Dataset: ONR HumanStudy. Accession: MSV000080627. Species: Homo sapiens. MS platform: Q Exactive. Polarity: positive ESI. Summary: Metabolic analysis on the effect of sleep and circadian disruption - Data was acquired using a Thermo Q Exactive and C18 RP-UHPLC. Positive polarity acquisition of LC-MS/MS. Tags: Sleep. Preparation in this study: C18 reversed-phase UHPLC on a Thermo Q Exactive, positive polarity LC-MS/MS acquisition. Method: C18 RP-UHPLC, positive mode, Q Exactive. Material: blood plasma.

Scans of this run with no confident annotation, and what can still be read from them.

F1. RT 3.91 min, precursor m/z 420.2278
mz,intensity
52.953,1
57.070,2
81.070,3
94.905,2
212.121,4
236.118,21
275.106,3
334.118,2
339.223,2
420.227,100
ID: Tentative composition C25H30N3O3+. Estimated probability 0.72.
Ranked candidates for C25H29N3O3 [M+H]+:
- CC(C)(C)OC(=O)Nc1ccc(-c2ccc(NC3CCOCC3)nc2)c2ccccc12, p=0.09
- Cc1ccc(C(Cc2cccc(C#N)n2)C(=O)C2(C)CC2)c(NC(=O)OC(C)(C)C)c1, p=0.05
- other, p=0.86
Assigned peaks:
- 57.070 C4H9+
- 81.070 C6H9+
- 236.118 C15H14N3+
- 275.106 C19H15O2+
- 334.118 C19H16N3O3+
- 420.227 C25H30N3O3+ (precursor)

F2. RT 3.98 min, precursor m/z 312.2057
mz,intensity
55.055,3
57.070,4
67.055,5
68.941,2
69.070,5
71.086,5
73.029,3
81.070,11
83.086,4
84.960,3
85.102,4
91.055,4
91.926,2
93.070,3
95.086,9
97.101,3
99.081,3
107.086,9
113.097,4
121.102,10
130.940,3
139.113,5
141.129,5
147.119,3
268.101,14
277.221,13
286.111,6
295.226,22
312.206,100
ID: Low-mass fragments fit 107.086 C8H11+, 99.081 C6H11O+, 97.101 C7H13+, 95.086 C7H11+, 93.070 C7H9+, 91.055 C7H7+, 85.102 C6H13+, 83.086 C6H11+, 81.070 C6H9+, 73.029 C3H5O2+, 71.086 C5H11+, 69.070 C5H9+, 67.055 C5H7+, 57.070 C4H9+, 55.055 C4H7+.

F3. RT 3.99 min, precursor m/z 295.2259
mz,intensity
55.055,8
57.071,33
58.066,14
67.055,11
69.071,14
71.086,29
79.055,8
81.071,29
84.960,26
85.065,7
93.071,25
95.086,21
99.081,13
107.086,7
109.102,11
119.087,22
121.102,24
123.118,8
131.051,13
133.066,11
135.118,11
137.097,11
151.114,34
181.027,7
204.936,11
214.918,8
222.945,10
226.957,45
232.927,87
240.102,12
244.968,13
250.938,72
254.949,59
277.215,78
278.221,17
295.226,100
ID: Composition C18H31O3+; not identified further. This scan alone may not settle the call.

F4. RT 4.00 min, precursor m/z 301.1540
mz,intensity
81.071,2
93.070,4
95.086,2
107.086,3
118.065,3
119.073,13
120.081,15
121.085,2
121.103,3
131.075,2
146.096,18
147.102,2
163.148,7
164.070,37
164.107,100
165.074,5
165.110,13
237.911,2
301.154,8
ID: Tentative composition C17H21N2O3+. Estimated probability 0.69.
Ranked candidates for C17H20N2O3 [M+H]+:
- O=C(Nc1ccccc1)OCCN(CCO)c1ccccc1 (in silico), p=0.18
- other, p=0.82
Assigned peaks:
- 119.073 C8H9N+•
- 120.081 C8H10N+
- 146.096 C10H12N+
- 164.070 C9H10NO2+
- 164.107 C10H14NO+
- 301.154 C17H21N2O3+ (precursor)

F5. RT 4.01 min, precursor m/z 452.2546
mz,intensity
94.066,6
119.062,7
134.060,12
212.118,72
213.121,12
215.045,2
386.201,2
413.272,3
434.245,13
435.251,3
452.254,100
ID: Mass differences fit H2O to 434.245. Low-mass fragments fit 94.066 C6H8N+.

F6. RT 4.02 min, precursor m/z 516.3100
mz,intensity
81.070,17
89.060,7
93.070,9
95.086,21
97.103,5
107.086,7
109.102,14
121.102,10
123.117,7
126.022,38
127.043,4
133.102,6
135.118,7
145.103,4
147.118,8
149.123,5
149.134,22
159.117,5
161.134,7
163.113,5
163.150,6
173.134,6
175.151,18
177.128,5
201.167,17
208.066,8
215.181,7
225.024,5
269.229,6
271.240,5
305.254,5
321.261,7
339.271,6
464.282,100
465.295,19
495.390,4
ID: Low-mass fragments fit 147.118 C11H15+, 135.118 C10H15+, 133.102 C10H13+, 123.117 C9H15+, 121.102 C9H13+, 109.102 C8H13+, 107.086 C8H11+, 95.086 C7H11+, 93.070 C7H9+, 89.060 C4H9O2+, 81.070 C6H9+.

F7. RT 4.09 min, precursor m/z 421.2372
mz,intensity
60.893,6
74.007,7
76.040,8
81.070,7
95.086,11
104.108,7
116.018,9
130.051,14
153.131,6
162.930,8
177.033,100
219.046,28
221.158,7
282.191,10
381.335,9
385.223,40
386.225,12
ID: Low-mass fragments fit 104.108 C5H14NO+, 95.086 C7H11+, 81.070 C6H9+, 76.040 C2H6NO2+.

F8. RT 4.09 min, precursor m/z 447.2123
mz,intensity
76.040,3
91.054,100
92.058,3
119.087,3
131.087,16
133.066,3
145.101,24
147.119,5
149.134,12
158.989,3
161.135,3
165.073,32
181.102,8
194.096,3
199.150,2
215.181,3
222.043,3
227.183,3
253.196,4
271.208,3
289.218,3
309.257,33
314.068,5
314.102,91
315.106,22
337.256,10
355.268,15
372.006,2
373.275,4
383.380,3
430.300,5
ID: Tentative composition C23H31N2O7+. Estimated probability 0.52.
Assigned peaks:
- 91.054 C7H7+
- 145.101 C11H13+
- 253.196 C19H25+
- 314.102 C17H16NO5+
